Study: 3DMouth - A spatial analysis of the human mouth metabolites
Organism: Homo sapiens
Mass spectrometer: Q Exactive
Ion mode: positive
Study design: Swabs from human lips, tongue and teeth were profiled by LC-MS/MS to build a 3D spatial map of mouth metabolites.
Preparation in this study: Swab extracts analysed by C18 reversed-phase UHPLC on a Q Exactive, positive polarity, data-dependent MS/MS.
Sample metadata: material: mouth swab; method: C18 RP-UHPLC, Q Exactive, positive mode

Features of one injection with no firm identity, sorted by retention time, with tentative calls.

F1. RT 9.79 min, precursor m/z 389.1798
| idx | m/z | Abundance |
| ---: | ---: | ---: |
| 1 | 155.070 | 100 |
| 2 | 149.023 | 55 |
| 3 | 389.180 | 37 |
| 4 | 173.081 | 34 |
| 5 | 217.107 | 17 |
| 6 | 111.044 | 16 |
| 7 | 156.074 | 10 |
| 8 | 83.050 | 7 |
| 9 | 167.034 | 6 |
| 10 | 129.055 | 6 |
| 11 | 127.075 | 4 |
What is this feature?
Tentatively 1,4,7,14,17-pentaoxacyclotricosane-8,13,18,23-tetrone, O=C1CCCCC(=O)OCCOC(=O)CCCCC(=O)OCCOCCO1 (C18H28O9, [M+H]+). (p = 0.65).
Possible structures for C18H28O9 [M+H]+ (probability): 1,4,7,14,17-pentaoxacyclotricosane-8,13,18,23-tetrone, O=C1CCCCC(=O)OCCOC(=O)CCCCC(=O)OCCOCCO1 0.65; something else 0.35
Peaks: 83.050: C5H7O+; 111.044: C6H7O2+; 127.075: C7H11O2+; 129.055: C6H9O3+; 149.023: C8H5O3+; 167.034: C8H7O4+; 217.107: C10H17O5+ (loss of C8H12O4); 389.180: C18H29O9+ precursor

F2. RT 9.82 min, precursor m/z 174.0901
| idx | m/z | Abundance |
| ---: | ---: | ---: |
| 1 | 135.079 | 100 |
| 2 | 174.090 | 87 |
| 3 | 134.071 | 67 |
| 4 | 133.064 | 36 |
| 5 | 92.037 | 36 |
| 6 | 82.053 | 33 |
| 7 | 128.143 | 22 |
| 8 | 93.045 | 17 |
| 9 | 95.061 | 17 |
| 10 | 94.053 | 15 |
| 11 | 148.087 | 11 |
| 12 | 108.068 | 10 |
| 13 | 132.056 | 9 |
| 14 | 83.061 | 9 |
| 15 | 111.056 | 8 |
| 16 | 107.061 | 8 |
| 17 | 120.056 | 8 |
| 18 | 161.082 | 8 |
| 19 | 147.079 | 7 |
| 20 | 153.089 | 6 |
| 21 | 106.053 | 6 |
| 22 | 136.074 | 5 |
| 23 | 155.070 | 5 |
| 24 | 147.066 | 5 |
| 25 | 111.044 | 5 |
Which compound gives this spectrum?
Ranked ion formulas (unconfirmed): C11H12NO+, score 0.60. The first would be C11H11NO as [M+H]+. If C11H12NO+: assigned ions: 147.079 C10H11O+, 135.079 C9H11O+, 133.064 C9H9O+. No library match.

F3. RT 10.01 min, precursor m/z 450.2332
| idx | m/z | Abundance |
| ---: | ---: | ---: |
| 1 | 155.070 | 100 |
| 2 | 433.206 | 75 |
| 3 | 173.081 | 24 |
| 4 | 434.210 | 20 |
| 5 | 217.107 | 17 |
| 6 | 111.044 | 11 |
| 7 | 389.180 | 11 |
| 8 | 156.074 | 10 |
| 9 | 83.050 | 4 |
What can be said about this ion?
[M+NH4]+ of C20H32O10, probably 1,4,7,14,17,20-hexaoxacyclohexacosane-8,13,21,26-tetrone, O=C1CCCCC(=O)OCCOCCOC(=O)CCCCC(=O)OCCOCCO1. Class: Carboxylic acids and derivatives. (p = 0.74).
Possible structures for C20H32O10 [M+NH4]+ (probability): 1,4,7,14,17,20-hexaoxacyclohexacosane-8,13,21,26-tetrone, O=C1CCCCC(=O)OCCOCCOC(=O)CCCCC(=O)OCCOCCO1 0.74; something else 0.26
Peaks: 83.050: C5H7O+; 111.044: C6H7O2+; 217.107: C10H17O5+; 389.180: C18H29O9+ (loss of C2H7NO); 433.206: C20H33O10+ (loss of NH3)

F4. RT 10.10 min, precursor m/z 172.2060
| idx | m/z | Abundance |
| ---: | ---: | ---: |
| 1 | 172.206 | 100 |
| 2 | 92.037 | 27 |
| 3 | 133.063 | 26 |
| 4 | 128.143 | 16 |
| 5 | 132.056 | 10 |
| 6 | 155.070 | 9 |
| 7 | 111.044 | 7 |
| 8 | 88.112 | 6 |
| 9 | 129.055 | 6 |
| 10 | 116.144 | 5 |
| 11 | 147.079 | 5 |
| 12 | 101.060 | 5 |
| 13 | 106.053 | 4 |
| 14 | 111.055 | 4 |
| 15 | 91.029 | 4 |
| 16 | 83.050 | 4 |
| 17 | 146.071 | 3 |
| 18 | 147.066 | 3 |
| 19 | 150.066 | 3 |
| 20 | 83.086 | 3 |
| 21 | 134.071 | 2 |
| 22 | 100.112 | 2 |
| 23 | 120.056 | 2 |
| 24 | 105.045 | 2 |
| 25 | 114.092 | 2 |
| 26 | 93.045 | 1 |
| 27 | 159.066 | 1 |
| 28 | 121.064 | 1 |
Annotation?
Tentative composition C11H26N+. This spectrum alone may not be enough to confirm it.

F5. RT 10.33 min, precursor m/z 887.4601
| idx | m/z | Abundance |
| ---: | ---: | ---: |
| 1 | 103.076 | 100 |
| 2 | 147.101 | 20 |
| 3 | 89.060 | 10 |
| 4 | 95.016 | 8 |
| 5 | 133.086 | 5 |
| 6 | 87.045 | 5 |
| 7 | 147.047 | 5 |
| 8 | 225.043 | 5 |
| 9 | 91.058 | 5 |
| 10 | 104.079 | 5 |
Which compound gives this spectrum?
Fragments with one fitting formula: 89.060 C4H9O2+, 87.045 C4H7O2+. Formula: undetermined. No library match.

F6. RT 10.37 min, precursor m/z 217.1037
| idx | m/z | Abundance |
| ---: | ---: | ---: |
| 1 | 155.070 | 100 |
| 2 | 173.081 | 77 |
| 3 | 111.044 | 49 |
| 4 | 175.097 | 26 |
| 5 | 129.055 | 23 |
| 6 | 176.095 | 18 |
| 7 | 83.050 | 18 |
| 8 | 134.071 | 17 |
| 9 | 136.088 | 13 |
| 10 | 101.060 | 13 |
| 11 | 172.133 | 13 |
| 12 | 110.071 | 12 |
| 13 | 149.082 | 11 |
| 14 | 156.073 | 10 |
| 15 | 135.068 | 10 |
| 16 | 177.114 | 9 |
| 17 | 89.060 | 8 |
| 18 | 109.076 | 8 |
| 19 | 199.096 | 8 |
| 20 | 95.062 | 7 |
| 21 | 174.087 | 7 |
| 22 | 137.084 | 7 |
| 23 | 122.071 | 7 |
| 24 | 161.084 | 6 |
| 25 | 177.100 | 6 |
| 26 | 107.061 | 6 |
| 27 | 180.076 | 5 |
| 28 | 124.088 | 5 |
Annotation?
Fragments with one fitting formula: 95.062 C5H7N2+, 89.060 C4H9O2+. Ranked ion formulas (unconfirmed): C9H14N4NaO+, score 0.16. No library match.

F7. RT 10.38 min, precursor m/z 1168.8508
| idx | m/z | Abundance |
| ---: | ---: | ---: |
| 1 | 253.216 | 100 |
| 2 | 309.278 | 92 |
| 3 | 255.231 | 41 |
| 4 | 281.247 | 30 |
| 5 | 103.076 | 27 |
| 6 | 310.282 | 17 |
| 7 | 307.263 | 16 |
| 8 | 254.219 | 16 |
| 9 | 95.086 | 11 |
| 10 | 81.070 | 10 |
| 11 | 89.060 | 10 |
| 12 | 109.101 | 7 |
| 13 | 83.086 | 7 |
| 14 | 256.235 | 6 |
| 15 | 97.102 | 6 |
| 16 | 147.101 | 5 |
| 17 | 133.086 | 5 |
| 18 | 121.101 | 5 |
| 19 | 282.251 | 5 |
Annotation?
Fragments with one fitting formula: 97.102 C7H13+, 89.060 C4H9O2+, 83.086 C6H11+. Formula: undetermined. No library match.

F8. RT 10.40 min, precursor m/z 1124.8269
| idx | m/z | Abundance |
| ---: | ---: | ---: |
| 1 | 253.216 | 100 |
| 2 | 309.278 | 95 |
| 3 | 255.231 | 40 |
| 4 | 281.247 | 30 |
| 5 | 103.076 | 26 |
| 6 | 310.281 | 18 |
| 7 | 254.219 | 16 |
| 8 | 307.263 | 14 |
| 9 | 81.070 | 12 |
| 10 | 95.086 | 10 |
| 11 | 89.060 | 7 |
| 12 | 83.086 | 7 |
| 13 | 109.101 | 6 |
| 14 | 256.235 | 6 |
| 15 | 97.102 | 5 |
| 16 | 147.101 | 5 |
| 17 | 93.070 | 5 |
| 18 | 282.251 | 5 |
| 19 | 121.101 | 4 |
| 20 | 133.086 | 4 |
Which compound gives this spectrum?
Fragments with one fitting formula: 89.060 C4H9O2+, 83.086 C6H11+. Formula: undetermined. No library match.

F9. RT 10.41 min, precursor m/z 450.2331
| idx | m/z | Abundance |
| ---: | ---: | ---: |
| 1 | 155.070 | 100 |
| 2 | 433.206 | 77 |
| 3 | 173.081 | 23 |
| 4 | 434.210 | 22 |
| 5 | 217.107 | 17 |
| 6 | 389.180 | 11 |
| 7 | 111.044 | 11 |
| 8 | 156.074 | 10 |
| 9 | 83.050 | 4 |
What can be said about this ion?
[M+NH4]+ of C20H32O10, probably 1,4,7,14,17,20-hexaoxacyclohexacosane-8,13,21,26-tetrone, O=C1CCCCC(=O)OCCOCCOC(=O)CCCCC(=O)OCCOCCO1. Class: Carboxylic acids and derivatives. (p = 0.74).
Possible structures for C20H32O10 [M+NH4]+ (probability): 1,4,7,14,17,20-hexaoxacyclohexacosane-8,13,21,26-tetrone, O=C1CCCCC(=O)OCCOCCOC(=O)CCCCC(=O)OCCOCCO1 0.74; something else 0.26
Peaks: 83.050: C5H7O+; 111.044: C6H7O2+; 217.107: C10H17O5+; 389.180: C18H29O9+ (loss of C2H7NO); 433.206: C20H33O10+ (loss of NH3)

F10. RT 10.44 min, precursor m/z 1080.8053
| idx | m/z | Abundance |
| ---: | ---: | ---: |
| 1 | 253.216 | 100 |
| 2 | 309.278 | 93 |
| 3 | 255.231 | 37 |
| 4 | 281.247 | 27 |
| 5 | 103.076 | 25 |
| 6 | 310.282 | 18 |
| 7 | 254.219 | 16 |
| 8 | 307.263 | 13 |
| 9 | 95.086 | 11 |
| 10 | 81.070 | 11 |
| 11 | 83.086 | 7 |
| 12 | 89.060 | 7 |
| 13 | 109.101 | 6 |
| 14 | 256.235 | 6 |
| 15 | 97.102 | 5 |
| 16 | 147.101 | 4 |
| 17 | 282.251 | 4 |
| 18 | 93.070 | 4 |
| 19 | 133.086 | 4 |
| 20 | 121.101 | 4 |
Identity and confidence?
Fragments with one fitting formula: 97.102 C7H13+, 89.060 C4H9O2+, 83.086 C6H11+. Formula: undetermined. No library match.

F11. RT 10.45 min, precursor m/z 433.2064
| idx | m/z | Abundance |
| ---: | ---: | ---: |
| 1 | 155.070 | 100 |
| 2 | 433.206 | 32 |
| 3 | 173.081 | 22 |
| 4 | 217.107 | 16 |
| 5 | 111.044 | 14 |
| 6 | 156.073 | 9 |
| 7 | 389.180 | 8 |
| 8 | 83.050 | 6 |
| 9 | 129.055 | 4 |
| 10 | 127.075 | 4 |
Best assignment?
Tentatively 1,4,7,14,17,20-hexaoxacyclohexacosane-8,13,21,26-tetrone, O=C1CCCCC(=O)OCCOCCOC(=O)CCCCC(=O)OCCOCCO1 (C20H32O10, [M+H]+). Class: Carboxylic acids and derivatives. (p = 0.67).
Possible structures for C20H32O10 [M+H]+ (probability): 1,4,7,14,17,20-hexaoxacyclohexacosane-8,13,21,26-tetrone, O=C1CCCCC(=O)OCCOCCOC(=O)CCCCC(=O)OCCOCCO1 0.67; something else 0.33
Peaks: 83.050: C5H7O+; 111.044: C6H7O2+; 127.075: C7H11O2+; 129.055: C6H9O3+; 217.107: C10H17O5+; 389.180: C18H29O9+ (loss of C2H4O); 433.206: C20H33O10+ precursor

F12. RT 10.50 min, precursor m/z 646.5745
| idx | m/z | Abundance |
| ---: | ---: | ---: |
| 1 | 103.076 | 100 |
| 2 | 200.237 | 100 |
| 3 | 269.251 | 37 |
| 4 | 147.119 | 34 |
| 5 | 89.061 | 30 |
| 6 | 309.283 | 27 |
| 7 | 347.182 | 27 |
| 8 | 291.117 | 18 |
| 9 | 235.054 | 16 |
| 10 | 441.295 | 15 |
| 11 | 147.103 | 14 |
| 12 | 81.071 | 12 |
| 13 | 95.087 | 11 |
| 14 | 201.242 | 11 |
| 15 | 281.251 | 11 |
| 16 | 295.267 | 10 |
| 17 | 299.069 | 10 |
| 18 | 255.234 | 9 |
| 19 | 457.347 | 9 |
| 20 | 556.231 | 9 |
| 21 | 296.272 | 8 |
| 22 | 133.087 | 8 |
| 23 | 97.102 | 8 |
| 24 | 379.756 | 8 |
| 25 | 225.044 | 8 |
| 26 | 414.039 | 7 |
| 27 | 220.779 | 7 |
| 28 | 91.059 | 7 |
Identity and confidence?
Tentative composition C41H76NO4+. A better scan would help confirm this. (p = 0.69).
Peaks: 81.071: C6H9+; 95.087: C7H11+; 97.102: C7H13+; 103.076: C5H11O2+; 147.103: C7H15O3+; 147.119: C11H15+; 200.237: C13H30N+; 255.234: C16H31O2+; 281.251: C18H33O2+; 295.267: C19H35O2+

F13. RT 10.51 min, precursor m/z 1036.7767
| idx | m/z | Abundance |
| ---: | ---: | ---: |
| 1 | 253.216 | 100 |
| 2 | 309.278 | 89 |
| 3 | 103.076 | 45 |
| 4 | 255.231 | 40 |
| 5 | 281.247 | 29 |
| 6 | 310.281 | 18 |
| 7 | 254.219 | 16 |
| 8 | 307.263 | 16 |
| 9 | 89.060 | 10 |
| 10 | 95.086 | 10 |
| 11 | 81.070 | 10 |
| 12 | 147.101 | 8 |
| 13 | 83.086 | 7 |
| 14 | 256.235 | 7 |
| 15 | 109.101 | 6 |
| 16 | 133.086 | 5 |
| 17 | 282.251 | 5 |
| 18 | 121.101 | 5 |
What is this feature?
Fragments with one fitting formula: 89.060 C4H9O2+, 83.086 C6H11+. Formula: undetermined. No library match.

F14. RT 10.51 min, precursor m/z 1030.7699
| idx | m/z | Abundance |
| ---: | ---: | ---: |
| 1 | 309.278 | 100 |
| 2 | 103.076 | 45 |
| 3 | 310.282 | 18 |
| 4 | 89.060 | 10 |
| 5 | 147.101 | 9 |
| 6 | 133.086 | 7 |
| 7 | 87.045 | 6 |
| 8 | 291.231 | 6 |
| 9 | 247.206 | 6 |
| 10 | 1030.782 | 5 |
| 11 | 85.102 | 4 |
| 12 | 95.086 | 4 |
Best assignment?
Fragments with one fitting formula: 89.060 C4H9O2+, 87.045 C4H7O2+. Formula: undetermined. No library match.

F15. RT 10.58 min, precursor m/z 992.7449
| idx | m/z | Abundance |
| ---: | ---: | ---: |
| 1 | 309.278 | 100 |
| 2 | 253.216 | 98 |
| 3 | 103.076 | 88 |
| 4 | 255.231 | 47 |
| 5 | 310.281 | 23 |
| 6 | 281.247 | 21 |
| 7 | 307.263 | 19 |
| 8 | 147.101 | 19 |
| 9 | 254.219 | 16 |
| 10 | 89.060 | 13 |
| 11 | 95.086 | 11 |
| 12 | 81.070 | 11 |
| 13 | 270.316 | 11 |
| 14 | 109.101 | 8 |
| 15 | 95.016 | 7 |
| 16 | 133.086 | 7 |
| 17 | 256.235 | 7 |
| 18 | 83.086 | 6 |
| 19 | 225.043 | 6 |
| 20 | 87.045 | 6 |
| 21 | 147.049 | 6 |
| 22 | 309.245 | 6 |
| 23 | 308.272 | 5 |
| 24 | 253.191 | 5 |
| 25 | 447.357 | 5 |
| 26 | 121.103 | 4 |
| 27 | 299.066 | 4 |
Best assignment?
Fragments with one fitting formula: 89.060 C4H9O2+, 87.045 C4H7O2+, 83.086 C6H11+. Formula: undetermined. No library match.

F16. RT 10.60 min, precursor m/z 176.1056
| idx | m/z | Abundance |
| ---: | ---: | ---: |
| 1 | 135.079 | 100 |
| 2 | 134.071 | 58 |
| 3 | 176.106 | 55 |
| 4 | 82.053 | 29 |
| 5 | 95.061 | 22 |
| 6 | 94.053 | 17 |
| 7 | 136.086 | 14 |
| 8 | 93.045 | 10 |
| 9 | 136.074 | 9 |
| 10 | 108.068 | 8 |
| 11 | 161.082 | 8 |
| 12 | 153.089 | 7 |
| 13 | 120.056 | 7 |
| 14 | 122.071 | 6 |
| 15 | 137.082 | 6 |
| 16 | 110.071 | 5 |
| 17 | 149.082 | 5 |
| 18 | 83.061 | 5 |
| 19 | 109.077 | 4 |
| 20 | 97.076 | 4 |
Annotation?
Ranked ion formulas (unconfirmed): C11H14NO+, score 0.34. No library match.

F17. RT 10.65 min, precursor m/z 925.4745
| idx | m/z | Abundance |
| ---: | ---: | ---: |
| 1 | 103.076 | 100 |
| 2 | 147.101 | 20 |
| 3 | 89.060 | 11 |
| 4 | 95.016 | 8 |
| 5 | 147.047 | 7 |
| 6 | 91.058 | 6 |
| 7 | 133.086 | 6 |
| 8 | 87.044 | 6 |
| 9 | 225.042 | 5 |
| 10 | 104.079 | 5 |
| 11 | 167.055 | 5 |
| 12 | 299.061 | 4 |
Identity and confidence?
Fragments with one fitting formula: 89.060 C4H9O2+, 87.044 C4H7O2+. Formula: undetermined. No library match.

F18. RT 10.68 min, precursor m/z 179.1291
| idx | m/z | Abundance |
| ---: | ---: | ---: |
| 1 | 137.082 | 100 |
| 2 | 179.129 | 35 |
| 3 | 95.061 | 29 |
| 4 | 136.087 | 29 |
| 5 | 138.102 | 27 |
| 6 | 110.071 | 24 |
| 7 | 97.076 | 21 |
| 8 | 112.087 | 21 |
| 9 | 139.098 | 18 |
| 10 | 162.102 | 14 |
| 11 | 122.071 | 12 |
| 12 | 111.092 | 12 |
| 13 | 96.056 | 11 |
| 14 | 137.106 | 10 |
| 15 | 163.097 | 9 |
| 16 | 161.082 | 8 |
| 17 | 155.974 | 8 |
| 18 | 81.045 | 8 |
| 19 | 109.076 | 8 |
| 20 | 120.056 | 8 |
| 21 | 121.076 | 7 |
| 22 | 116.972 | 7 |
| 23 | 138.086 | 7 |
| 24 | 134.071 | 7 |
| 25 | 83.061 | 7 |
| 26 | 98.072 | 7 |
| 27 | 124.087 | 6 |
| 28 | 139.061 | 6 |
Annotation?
Composition C9H15N4+; not identified further. A better scan would help confirm this. (p = 0.97).
Peaks: 81.045: C4H5N2+ (loss of C5H10N2); 83.061: C4H7N2+ (loss of C5H8N2); 95.061: C5H7N2+ (loss of C4H8N2); 96.056: C4H6N3+ (loss of C5H9N); 97.076: C5H9N2+ (loss of C4H6N2); 98.072: C4H8N3+ (loss of C5H7N); 109.076: C6H9N2+ (loss of C3H6N2); 110.071: C5H8N3+ (loss of C4H7N); 111.092: C6H11N2+ (loss of C3H4N2); 112.087: C5H10N3+ (loss of C4H5N); 120.056: C6H6N3+ (loss of C3H9N); 121.076: C7H9N2+ (loss of C2H6N2); 122.071: C6H8N3+ (loss of C3H7N); 124.087: C6H10N3+ (loss of C3H5N); 134.071: C7H8N3+ (loss of C2H7N); 136.087: C7H10N3+ (loss of C2H5N); 137.082: C6H9N4+ (loss of C3H6); 137.106: C8H13N2+ (loss of CH2N2); 138.102: C7H12N3+ (loss of C2H3N); 139.098: C6H11N4+ (loss of C3H4); 162.102: C9H12N3+ (loss of NH3); 163.097: C8H11N4+ (loss of CH4); 179.129: C9H15N4+ precursor

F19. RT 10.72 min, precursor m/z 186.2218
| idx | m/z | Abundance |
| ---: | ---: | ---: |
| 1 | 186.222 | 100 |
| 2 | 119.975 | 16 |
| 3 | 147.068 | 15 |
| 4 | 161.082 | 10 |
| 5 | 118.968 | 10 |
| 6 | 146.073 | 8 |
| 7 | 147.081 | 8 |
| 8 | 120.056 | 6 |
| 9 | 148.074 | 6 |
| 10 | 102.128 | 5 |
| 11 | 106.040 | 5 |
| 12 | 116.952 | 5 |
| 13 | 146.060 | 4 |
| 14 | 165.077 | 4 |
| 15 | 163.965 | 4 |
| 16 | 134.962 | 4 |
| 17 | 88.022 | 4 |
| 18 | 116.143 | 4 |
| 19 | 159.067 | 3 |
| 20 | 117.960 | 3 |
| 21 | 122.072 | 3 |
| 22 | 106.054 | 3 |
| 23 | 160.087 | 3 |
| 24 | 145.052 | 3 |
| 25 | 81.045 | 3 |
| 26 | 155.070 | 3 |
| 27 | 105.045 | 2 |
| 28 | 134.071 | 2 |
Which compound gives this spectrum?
Tentative composition C12H28N+. May be an in-source fragment.
